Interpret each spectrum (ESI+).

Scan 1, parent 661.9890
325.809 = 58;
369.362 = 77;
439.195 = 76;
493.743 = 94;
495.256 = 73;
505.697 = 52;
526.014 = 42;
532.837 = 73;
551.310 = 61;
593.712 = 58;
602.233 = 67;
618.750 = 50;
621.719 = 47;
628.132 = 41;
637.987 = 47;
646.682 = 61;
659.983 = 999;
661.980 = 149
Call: Likely inorganic or metal-containing ion. Observed at 0.0 min.

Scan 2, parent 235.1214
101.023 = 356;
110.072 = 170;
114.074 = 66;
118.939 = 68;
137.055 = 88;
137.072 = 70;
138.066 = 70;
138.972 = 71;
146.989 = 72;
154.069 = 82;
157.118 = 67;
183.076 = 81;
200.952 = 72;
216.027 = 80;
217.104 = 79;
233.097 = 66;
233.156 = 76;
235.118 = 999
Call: Ion formula probably C11H15N4O2+. A better scan would help confirm this. Observed at 0.4 min.

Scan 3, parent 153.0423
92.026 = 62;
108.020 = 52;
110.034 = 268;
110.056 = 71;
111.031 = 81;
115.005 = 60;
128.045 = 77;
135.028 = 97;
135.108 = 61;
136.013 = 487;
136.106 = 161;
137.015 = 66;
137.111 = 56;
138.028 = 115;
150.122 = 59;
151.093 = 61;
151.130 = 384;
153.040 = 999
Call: Ion formula probably C5H5N4O2+. Observed at 0.4 min.

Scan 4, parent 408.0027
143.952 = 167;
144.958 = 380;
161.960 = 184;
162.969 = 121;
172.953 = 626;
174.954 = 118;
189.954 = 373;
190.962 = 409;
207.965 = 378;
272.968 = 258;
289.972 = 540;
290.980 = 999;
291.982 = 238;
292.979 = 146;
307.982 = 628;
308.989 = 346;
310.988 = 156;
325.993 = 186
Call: Likely inorganic or metal-containing ion. Observed at 0.4 min.

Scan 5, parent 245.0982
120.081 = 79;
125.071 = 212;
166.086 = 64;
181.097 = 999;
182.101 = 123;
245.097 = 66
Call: [M+H]+ of C10H16N2O3S; a weak lead is Cyclo(L-Pro-OMet), C[S+]([O-])CCC1NC(=O)C2CCCN2C1=O or something close to it. Class: Carboxylic acids and derivatives. Observed at 0.6 min.
Fragment ions: 245.097 = C10H17N2O3S+ precursor; 181.097 = C9H13N2O2+ (CH4OS lost); 166.086 = C9H12NO2+ (CH5NOS lost); 125.071 = C6H9N2O+ (C4H8O2S lost)
Candidates for C10H16N2O3S [M+H]+, with the chance of each: Cyclo(L-Pro-OMet), C[S+]([O-])CCC1NC(=O)C2CCCN2C1=O: 58%; none of these: 42%

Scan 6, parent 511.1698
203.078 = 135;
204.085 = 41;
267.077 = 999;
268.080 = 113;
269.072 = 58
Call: Ion formula probably C20H32N4NaO6S2+. Class: Carboxylic acids and derivatives. Observed at 0.6 min.
Fragment ions: 204.085 = C8H14NO5+; 203.078 = C9H12N2NaO2+

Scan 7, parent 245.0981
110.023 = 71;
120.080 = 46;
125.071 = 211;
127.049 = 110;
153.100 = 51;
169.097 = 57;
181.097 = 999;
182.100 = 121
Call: C10H17N2O3S+; most likely C10H16N2O3S as [M+H]+. No structure assigned. A better scan would help confirm this. Observed at 0.7 min.
Fragment ions: 181.097 = C9H13N2O2+ (CH4OS lost); 169.097 = C8H13N2O2+ (C2H4OS lost); 125.071 = C6H9N2O+ (C4H8O2S lost); 120.080 = C8H10N+ (C2H7NO3S lost); 110.023 = C5H4NO2+ (C5H13NOS lost)
Candidates for C10H16N2O3S [M+H]+, with the chance of each: Cyclo(L-Pro-OMet), C[S+]([O-])CCC1NC(=O)C2CCCN2C1=O: 44%; none of these: 56%

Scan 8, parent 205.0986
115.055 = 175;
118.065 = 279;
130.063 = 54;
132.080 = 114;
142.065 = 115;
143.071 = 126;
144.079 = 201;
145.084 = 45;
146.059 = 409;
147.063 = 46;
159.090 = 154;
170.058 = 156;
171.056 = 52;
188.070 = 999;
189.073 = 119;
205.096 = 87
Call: Likely Tryptophan, NC(Cc1c[nH]c2ccccc12)C(=O)O (C11H12N2O2, [M+H]+). Class: Indoles and derivatives. A better scan would help confirm this. Observed at 1.2 min.
Fragment ions: 205.096 = C11H13N2O2+ precursor; 188.070 = C11H10NO2+ (NH3 lost); 146.059 = C9H8NO+ (C2H5NO lost); 144.079 = C10H10N+ (CH3NO2 lost); 142.065 = C10H8N+ (CH5NO2 lost); 132.080 = C9H10N+ (C2H3NO2 lost); 118.065 = C8H8N+ (C3H5NO2 lost)
Candidates for C11H12N2O2 [M+H]+, with the chance of each: Tryptophan, NC(Cc1c[nH]c2ccccc12)C(=O)O: 86%; none of these: 14%

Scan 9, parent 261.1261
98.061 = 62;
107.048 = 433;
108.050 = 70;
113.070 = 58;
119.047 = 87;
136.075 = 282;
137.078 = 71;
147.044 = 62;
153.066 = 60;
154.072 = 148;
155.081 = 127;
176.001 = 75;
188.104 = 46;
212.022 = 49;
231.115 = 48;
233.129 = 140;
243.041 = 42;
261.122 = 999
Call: [M+H]+ of C14H16N2O3; a weak lead is cyclo(tyrosyl-prolyl), O=C1NC(Cc2ccc(O)cc2)C(=O)N2CCCC12 or something close to it. Observed at 1.8 min.
Fragment ions: 261.122 = C14H17N2O3+ precursor; 155.081 = C7H11N2O2+ (C7H6O lost); 154.072 = C7H10N2O2+•; 147.044 = C9H7O2+ (C5H10N2O lost); 136.075 = C8H10NO+ (C6H7NO2 lost); 113.070 = C5H9N2O+ (C9H8O2 lost); 107.048 = C7H7O+ (C7H10N2O2 lost)
Candidates for C14H16N2O3 [M+H]+, with the chance of each: cyclo(tyrosyl-prolyl), O=C1NC(Cc2ccc(O)cc2)C(=O)N2CCCC12: 62%; none of these: 38%

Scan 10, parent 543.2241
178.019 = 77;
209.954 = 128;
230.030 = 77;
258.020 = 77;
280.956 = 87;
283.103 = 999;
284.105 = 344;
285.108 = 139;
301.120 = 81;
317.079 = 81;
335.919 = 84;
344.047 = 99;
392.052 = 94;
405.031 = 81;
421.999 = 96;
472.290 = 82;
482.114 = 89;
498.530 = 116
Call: [2M+Na]+ of C14H16N2O3; a weak lead is cyclo(tyrosyl-prolyl), O=C1NC(Cc2ccc(O)cc2)C(=O)N2CCCC12 or something close to it. This ion alone may not settle the call. Observed at 1.8 min.
Fragment ions: 317.079 = C20H13O4+; 301.120 = C21H17O2+

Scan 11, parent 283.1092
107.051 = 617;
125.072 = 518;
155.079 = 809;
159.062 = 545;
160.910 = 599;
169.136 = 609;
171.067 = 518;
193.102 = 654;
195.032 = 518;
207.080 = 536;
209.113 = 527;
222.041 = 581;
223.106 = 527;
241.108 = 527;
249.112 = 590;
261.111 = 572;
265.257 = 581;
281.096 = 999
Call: The ion is C14H16N2NaO3+. This ion alone may not settle the call. Observed at 2.0 min.

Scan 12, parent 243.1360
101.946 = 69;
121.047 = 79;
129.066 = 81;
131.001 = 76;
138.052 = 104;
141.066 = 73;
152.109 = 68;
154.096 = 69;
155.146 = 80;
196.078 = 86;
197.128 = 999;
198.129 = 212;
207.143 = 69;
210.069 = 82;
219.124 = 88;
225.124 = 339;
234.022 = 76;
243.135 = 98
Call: Ion formula probably C11H19N2O4+. Observed at 2.5 min.
Fragment ions: 243.135 = C11H19N2O4+ precursor; 197.128 = C10H17N2O2+ (CH2O2 lost); 141.066 = C6H9N2O2+ (C5H10O2 lost); 129.066 = C5H9N2O2+ (C6H10O2 lost)

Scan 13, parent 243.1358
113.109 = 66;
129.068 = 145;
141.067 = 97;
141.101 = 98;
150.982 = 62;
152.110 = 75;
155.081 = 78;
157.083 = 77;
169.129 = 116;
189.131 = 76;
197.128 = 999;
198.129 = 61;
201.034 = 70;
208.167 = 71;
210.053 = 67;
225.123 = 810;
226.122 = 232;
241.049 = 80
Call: Ion formula probably C11H19N2O4+. Observed at 2.5 min.
Fragment ions: 225.123 = C11H17N2O3+ (H2O lost); 197.128 = C10H17N2O2+ (CH2O2 lost); 155.081 = C7H11N2O2+ (C4H8O2 lost); 141.101 = C7H13N2O+ (C4H6O3 lost)

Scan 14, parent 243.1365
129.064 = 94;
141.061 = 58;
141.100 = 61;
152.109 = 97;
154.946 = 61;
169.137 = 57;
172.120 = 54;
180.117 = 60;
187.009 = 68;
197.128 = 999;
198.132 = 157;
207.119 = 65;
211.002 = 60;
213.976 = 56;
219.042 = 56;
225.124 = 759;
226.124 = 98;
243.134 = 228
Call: Ion formula probably C11H19N2O4+. A better scan would help confirm this. Observed at 2.6 min.
Fragment ions: 243.134 = C11H19N2O4+ precursor; 197.128 = C10H17N2O2+ (CH2O2 lost)

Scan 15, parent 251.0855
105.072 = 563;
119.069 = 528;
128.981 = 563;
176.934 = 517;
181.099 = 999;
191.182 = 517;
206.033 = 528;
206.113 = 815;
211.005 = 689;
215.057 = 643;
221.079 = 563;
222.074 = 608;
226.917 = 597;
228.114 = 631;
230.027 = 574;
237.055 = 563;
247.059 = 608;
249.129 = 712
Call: The ion is C10H16N2NaO2S+. This ion alone may not settle the call. Observed at 2.7 min.

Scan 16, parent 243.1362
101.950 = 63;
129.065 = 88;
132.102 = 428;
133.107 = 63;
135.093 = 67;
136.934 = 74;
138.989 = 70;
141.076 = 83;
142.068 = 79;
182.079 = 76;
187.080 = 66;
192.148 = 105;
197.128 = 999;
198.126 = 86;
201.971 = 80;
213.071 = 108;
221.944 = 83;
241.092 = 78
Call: C11H19N2O4+; most likely C11H18N2O4 as [M+H]+. No structure assigned. Class: Carboxylic acids and derivatives. Observed at 2.9 min.
Fragment ions: 197.128 = C10H17N2O2+ (CH2O2 lost); 132.102 = C6H14NO2+ (C5H5NO2 lost); 129.065 = C5H9N2O2+ (C6H10O2 lost)
Candidates for C11H18N2O4 [M+H]+, with the chance of each: Pyroglutamylleucine, CC(C)CC(NC(=O)C1CCC(=O)N1)C(=O)O: 29%; PyroglutamylIsoleucine, CCC(C)C(NC(=O)C1CCC(=O)N1)C(=O)O: 7%; none of these: 64%

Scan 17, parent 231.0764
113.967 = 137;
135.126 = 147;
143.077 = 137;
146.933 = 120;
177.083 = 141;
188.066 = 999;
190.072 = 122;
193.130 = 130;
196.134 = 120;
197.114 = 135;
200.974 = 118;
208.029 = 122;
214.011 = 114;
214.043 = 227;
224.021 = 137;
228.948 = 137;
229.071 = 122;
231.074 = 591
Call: The ion is C10H12N2NaO3+. This ion alone may not settle the call. Much of the strong signal is not assigned to this ion. Observed at 3.0 min.

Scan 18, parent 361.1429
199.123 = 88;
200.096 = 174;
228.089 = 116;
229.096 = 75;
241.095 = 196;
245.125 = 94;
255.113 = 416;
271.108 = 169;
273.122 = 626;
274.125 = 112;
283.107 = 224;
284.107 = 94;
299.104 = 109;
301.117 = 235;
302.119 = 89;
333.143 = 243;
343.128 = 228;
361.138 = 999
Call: C18H21N2O6+; most likely C18H20N2O6 as [M+H]+. No structure assigned. Observed at 3.8 min.
Fragment ions: 361.138 = C18H21N2O6+ precursor; 343.128 = C18H19N2O5+ (H2O lost); 333.143 = C17H21N2O5+ (CO lost); 301.117 = C16H17N2O4+ (C2H4O2 lost); 283.107 = C16H15N2O3+ (C2H6O3 lost); 273.122 = C15H17N2O3+ (C3H4O3 lost); 271.108 = C15H15N2O3+ (C3H6O3 lost); 241.095 = C14H13N2O2+ (C4H8O4 lost); 229.096 = C13H13N2O2+ (C5H8O4 lost); 228.089 = C13H12N2O2+•; 199.123 = C13H15N2+ (C5H6O6 lost)

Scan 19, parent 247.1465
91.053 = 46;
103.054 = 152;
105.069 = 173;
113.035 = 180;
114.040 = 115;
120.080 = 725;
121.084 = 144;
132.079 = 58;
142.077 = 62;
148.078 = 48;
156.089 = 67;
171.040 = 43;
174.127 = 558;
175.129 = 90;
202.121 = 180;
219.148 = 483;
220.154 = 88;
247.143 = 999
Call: Ion formula probably C14H19N2O2+. Observed at 4.4 min.
Fragment ions: 247.143 = C14H19N2O2+ precursor; 219.148 = C13H19N2O+ (CO lost); 174.127 = C12H16N+ (C2H3NO2 lost); 120.080 = C8H10N+ (C6H9NO2 lost); 113.035 = C4H5N2O2+ (C10H14 lost); 105.069 = C8H9+ (C6H10N2O2 lost); 103.054 = C8H7+ (C6H12N2O2 lost)

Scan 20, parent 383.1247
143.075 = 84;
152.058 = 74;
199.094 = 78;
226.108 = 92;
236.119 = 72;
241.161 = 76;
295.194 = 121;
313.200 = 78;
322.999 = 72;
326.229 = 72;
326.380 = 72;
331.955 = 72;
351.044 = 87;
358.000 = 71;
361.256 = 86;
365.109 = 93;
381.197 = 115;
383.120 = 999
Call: Ion formula probably C18H20N2NaO6+. This ion alone may not settle the call. Observed at 4.6 min.

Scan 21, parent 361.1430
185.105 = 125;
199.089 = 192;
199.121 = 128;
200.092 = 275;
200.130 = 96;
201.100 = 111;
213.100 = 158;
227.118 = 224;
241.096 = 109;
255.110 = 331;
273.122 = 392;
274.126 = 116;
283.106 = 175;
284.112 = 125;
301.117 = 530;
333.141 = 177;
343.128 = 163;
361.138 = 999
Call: C18H21N2O6+; most likely C18H20N2O6 as [M+H]+. No structure assigned. Observed at 4.6 min.
Fragment ions: 361.138 = C18H21N2O6+ precursor; 343.128 = C18H19N2O5+ (H2O lost); 301.117 = C16H17N2O4+ (C2H4O2 lost); 284.112 = C13H18NO6+ (C5H3N lost); 283.106 = C16H15N2O3+ (C2H6O3 lost); 273.122 = C15H17N2O3+ (C3H4O3 lost); 255.110 = C15H15N2O2+ (C3H6O4 lost); 241.096 = C14H13N2O2+ (C4H8O4 lost); 213.100 = C10H15NO4+•; 200.130 = C13H16N2+•

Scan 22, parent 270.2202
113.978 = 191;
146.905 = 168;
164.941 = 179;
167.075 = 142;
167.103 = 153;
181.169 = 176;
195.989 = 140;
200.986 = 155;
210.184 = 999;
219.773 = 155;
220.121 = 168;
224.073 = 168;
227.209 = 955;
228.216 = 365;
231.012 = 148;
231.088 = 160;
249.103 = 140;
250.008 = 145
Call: The ion is C14H28N3O2+. A better scan would help confirm this. Much of the strong signal is not assigned to this ion. Observed at 5.1 min.

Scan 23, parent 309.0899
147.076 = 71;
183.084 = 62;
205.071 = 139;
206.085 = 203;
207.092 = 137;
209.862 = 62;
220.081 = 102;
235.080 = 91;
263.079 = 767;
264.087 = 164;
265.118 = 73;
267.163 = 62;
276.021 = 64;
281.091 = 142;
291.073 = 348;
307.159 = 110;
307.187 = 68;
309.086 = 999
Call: Likely Flazin, O=C(O)c1cc2c([nH]c3ccccc32)c(-c2ccc(CO)o2)n1 (C17H12N2O4, [M+H]+). Class: Harmala alkaloids. A better scan would help confirm this. Observed at 5.2 min.
Fragment ions: 309.086 = C17H13N2O4+ precursor; 281.091 = C16H13N2O3+ (CO lost); 264.087 = C16H12N2O2+•; 263.079 = C16H11N2O2+ (CH2O2 lost); 207.092 = C14H11N2+ (C3H2O4 lost)
Candidates for C17H12N2O4 [M+H]+, with the chance of each: Flazin, O=C(O)c1cc2c([nH]c3ccccc32)c(-c2ccc(CO)o2)n1: 77%; none of these: 23%

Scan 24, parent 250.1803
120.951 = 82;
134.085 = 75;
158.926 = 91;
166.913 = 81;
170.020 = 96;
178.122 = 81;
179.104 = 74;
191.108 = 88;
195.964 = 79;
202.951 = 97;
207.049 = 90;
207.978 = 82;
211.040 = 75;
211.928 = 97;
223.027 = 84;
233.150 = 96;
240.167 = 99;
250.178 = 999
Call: Ion formula probably C15H24NO2+. Observed at 6.5 min.

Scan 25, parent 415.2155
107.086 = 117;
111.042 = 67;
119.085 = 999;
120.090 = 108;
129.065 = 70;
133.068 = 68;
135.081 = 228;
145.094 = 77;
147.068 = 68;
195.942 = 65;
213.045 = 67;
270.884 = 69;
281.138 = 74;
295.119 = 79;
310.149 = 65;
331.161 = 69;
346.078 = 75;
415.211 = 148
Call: Ion formula probably C24H31O6+. Observed at 8.0 min.
Fragment ions: 415.211 = C24H31O6+ precursor; 281.138 = C15H21O5+ (C9H10O lost); 119.085 = C9H11+; 107.086 = C8H11+

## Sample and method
Organism: Actinomyces naeslundii
Instrument: maXis
Study design: Oral bacterial isolate Actinomyces naeslundii was grown anaerobically in SHI medium and sampled at several time points to profile secreted peptidic small molecules by LC-MS/MS. The design compares extracts at different growth times, with two replicates each.
Medium: SHI medium
Material: bacterial culture extract
Study: Actinomyces naeslundi oral isolate
